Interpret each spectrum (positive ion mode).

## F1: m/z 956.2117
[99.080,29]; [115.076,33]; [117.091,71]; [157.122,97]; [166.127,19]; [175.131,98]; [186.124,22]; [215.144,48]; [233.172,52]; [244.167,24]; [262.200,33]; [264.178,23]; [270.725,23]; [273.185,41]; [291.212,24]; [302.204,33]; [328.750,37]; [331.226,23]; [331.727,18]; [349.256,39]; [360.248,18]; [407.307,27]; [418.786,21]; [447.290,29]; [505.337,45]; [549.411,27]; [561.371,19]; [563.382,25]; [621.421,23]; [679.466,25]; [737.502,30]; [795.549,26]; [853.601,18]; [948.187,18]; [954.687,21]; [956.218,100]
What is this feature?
Fragments with one fitting formula: 157.122 C9H17O2+, 117.091 C6H13O2+. RT 11.8 min.

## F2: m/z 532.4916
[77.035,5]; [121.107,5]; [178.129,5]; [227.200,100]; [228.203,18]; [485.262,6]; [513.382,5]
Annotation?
[M+NH4]+ of C31H62O5; a weak lead is 2-[2-(2-tridecoxyethoxy)ethoxy]ethyl dodecanoate, CCCCCCCCCCCCCOCCOCCOCCOC(=O)CCCCCCCCCCC or something close to it. Class: Fatty Acyls. A better scan would help confirm this. Estimated probability 0.60. RT 11.8 min.
Peak formulas, by exact mass: m/z 227.200 C14H27O2+
Structure candidates for C31H62O5 [M+NH4]+, most likely first: 2-[2-(2-tridecoxyethoxy)ethoxy]ethyl dodecanoate, CCCCCCCCCCCCCOCCOCCOCCOC(=O)CCCCCCCCCCC: 60%; not listed: 40%

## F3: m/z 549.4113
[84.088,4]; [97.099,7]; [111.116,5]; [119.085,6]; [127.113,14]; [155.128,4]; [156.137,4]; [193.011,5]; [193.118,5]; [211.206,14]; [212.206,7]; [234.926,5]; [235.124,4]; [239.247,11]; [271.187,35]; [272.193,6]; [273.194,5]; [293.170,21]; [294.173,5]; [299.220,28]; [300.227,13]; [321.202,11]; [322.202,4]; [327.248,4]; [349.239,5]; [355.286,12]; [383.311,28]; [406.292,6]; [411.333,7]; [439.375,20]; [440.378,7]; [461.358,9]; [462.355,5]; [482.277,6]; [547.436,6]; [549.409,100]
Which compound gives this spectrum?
Best ion formula, uncertain: C31H58NaO6+. Class: Glycerolipids. Estimated probability 0.69. RT 11.8 min.
Peak formulas, by exact mass: m/z 111.116 C8H15+; m/z 119.085 C9H11+; m/z 211.206 C14H27O+; m/z 271.187 C13H28NaO4+; m/z 293.170 C15H26NaO4+; m/z 321.202 C17H30NaO4+; m/z 327.248 C17H36NaO4+; m/z 383.311 C21H44NaO4+; m/z 461.358 C27H50NaO4+; m/z 549.409 C31H58NaO6+ precursor

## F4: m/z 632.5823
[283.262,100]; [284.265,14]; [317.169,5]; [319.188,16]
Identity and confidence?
[M+NH4]+ of C37H74O6; a weak lead is CCCCCCCCCCCCCCCC(=O)OCCOCCOCCOCCOCCCCCCCCCCCCC or something close to it. Class: Fatty Acyls. Estimated probability 0.52. RT 11.9 min.
Peak formulas, by exact mass: m/z 283.262 C18H35O2+
Structure candidates for C37H74O6 [M+NH4]+, most likely first: CCCCCCCCCCCCCCCC(=O)OCCOCCOCCOCCOCCCCCCCCCCCCC: 39%; not listed: 61%

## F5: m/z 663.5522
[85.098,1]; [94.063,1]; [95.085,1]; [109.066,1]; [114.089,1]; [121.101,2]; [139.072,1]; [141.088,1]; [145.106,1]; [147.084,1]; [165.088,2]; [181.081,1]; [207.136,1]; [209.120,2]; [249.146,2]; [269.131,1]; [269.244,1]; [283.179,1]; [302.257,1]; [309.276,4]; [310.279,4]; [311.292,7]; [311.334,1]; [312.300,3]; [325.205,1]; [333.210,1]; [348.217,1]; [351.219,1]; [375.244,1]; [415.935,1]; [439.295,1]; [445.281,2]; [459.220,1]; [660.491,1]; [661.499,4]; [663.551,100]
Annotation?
Best ion formula, uncertain: C41H75O6+. A better scan would help confirm this. RT 12.0 min.

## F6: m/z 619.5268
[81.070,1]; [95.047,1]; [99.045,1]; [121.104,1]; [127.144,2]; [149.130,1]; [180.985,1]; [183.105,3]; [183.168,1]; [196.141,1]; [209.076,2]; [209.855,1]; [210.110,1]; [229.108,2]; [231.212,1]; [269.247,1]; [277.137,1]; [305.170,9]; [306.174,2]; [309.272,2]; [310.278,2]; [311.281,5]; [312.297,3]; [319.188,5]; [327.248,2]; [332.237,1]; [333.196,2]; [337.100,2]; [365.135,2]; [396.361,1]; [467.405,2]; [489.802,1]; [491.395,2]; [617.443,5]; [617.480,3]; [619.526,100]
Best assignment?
Fragments with one fitting formula: 99.045 C5H7O2+, 81.070 C6H9+. RT 12.1 min.

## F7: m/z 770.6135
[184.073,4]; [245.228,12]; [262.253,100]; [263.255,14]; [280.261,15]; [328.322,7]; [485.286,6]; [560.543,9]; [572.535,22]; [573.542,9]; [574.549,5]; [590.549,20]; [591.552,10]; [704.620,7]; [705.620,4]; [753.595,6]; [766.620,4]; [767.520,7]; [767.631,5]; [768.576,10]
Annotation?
Ion C44H84NO9+, likely [M+H]+ of C44H83NO9; structure open. A better scan would help confirm this. Estimated probability 0.76. RT 12.1 min.
Peak formulas, by exact mass: m/z 262.253 C18H32N+; m/z 573.542 C35H73O5+; m/z 590.549 C38H72NO3+

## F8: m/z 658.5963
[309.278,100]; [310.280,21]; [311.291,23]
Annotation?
Best ion formula, uncertain: C39H80NO6+. Estimated probability 0.59. RT 12.2 min.
Peak formulas, by exact mass: m/z 309.278 C20H37O2+
Structure candidates for C39H76O6 [M+NH4]+, most likely first: CCCCCCCCC=CCCCCCCCC(=O)OCCOCCOCCOCCOCCCCCCCCCCCCC (in silico): 15%; not listed: 85%

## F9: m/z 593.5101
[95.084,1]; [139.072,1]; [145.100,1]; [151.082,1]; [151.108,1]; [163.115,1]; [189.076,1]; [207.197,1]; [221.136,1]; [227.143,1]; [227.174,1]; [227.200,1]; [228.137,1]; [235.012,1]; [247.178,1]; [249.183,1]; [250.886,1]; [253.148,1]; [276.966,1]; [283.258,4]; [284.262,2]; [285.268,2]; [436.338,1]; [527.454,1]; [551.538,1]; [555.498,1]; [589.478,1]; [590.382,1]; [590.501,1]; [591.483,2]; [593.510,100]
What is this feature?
Best ion formula, uncertain: C35H70NaO5+. Another ion of the same compound would help confirm this. RT 12.3 min.

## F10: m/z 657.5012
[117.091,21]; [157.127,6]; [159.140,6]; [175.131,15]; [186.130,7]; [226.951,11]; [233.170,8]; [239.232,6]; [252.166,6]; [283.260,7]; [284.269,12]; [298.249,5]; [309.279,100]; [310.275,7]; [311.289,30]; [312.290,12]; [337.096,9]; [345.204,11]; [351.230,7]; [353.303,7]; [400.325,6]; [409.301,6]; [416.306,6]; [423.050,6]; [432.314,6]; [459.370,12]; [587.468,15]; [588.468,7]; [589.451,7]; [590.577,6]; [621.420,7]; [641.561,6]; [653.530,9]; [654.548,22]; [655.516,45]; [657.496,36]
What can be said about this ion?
Fragments with one fitting formula: 117.091 C6H13O2+. RT 12.4 min.

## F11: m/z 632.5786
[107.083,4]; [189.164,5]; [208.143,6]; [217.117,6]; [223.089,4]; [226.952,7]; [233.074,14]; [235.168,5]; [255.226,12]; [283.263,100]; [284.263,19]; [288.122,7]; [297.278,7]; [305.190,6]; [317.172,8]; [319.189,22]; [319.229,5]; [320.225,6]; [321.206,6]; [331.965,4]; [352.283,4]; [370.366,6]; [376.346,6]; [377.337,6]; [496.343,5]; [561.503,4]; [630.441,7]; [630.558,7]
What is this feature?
[M+NH4]+ of C37H74O6; a weak lead is CCCCCCCCCCCCCCCC(=O)OCCOCCOCCOCCOCCCCCCCCCCCCC or something close to it. Class: Fatty Acyls. A better scan would help confirm this. Estimated probability 0.51. RT 12.5 min.
Peak formulas, by exact mass: m/z 235.168 C15H23O2+; m/z 283.263 C18H35O2+; m/z 297.278 C19H37O2+; m/z 370.366 C23H48NO2+
Structure candidates for C37H74O6 [M+NH4]+, most likely first: CCCCCCCCCCCCCCCC(=O)OCCOCCOCCOCCOCCCCCCCCCCCCC: 36%; not listed: 64%

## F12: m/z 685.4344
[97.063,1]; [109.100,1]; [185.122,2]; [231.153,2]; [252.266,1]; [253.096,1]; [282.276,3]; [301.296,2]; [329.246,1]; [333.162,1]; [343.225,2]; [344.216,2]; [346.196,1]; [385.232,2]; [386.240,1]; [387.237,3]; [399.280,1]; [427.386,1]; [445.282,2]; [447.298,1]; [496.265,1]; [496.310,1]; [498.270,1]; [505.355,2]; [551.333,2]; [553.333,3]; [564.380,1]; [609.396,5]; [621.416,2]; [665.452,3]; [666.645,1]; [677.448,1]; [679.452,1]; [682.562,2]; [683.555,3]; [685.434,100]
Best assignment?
Composition C42H63NaO4P+; not identified further. Another ion of the same compound would help confirm this. RT 12.6 min.

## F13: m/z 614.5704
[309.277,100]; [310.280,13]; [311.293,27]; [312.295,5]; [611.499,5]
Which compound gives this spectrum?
Ion C37H76NO5+, likely [M+NH4]+ of C37H72O5; structure open. Estimated probability 0.79. RT 12.6 min.
Peak formulas, by exact mass: m/z 309.277 C20H37O2+; m/z 311.293 C20H39O2+

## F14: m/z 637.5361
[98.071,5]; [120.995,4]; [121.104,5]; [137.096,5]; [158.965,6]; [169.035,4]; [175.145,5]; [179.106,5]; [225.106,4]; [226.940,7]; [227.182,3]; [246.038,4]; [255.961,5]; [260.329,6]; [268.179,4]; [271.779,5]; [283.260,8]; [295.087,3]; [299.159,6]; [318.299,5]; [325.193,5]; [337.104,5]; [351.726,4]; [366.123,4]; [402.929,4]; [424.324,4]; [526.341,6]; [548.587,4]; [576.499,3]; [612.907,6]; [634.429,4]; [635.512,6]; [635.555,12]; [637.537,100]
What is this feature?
Best ion formula, uncertain: C39H73O6+. A better scan would help confirm this. RT 12.6 min.

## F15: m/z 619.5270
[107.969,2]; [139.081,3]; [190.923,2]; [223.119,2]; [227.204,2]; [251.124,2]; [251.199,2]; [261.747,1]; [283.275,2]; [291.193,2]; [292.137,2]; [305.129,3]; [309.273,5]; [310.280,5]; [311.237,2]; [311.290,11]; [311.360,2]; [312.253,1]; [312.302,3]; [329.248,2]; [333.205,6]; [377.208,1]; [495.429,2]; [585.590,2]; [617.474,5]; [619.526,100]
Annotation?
Best ion formula, uncertain: C37H72NaO5+. Another ion of the same compound would help confirm this. RT 12.7 min.

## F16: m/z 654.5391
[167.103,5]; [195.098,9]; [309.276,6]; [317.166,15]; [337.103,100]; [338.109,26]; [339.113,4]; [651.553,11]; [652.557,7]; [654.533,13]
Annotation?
Best ion formula, uncertain: C40H73NNaO4+. Another ion of the same compound would help confirm this. RT 12.7 min.

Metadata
Source: Homo sapiens
Instrument: maXis
Study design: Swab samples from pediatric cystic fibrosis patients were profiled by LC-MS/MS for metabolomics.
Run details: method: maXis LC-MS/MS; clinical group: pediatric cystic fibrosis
Title: Pediatric CF samples
